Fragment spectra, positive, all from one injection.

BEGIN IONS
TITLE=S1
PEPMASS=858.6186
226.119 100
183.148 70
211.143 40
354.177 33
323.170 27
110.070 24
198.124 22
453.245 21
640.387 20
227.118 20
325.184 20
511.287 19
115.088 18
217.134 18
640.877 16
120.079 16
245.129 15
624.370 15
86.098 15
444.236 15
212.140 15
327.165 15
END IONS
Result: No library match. No confident formula. Small ions: 115.088 C5H11N2O+. Observed at 5.1 min.

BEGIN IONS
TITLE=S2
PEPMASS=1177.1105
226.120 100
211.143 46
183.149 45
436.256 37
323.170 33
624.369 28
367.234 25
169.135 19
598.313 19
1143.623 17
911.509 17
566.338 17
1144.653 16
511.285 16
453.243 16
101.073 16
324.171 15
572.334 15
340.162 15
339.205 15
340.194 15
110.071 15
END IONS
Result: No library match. No confident formula. Small ions: 169.135 C9H17N2O+, 110.071 C5H8N3+. Observed at 5.2 min.

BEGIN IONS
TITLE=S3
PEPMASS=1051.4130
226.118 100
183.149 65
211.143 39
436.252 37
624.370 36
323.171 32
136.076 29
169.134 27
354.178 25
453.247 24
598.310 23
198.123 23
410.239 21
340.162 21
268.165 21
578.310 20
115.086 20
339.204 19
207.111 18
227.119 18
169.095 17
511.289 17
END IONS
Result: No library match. No confident formula. Small ions: 169.134 C9H17N2O+, 136.076 C8H10NO+, 115.086 C5H11N2O+. Possible markers: 136.076 (tyrosine immonium). Observed at 5.3 min.

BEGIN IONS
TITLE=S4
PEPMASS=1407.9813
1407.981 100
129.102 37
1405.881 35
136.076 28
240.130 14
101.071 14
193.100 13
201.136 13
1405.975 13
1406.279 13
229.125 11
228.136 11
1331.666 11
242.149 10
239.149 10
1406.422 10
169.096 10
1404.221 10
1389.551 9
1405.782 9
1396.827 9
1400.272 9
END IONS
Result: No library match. No confident formula. Small ions: 136.076 C8H10NO+, 101.071 C4H9N2O+. Possible markers: 136.076 (tyrosine immonium). Observed at 5.5 min.

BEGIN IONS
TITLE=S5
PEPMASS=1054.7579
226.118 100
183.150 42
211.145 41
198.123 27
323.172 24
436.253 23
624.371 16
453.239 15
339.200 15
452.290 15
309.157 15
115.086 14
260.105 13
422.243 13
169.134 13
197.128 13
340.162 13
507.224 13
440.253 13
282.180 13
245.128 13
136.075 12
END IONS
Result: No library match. No confident formula. Small ions: 115.086 C5H11N2O+. Observed at 5.1 min.

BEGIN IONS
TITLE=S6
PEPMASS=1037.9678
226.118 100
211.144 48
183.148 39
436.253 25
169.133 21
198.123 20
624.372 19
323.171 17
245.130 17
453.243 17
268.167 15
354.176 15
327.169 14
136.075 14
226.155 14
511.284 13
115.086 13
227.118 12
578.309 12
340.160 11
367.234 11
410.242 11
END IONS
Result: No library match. No confident formula. Small ions: 115.086 C5H11N2O+. Observed at 5.0 min.

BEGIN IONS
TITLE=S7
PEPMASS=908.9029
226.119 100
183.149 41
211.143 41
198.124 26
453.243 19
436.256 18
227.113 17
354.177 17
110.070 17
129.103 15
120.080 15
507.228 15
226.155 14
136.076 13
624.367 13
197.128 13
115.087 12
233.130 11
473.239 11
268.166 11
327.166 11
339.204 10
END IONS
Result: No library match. No confident formula. Small ions: 129.103 C6H13N2O+, 115.087 C5H11N2O+. Observed at 5.1 min.

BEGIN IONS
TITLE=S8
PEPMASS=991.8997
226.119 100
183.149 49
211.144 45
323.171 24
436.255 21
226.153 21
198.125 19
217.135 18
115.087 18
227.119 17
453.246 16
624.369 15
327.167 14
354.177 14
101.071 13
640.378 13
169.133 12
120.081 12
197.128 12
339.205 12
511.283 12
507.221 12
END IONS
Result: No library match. No confident formula. Small ions: 120.081 C8H10N+, 115.087 C5H11N2O+, 101.071 C4H9N2O+. Observed at 5.1 min.

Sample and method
Source: Homo sapiens
MS platform: maXis
Method: positive ESI, C18 RP-UPLC, maXis Impact, 10 uL injection
Clinical group: healthy
Extract: methanol-water (4:1)
Material: breast milk
Tags: breast milk, GNPS, SEED CMI
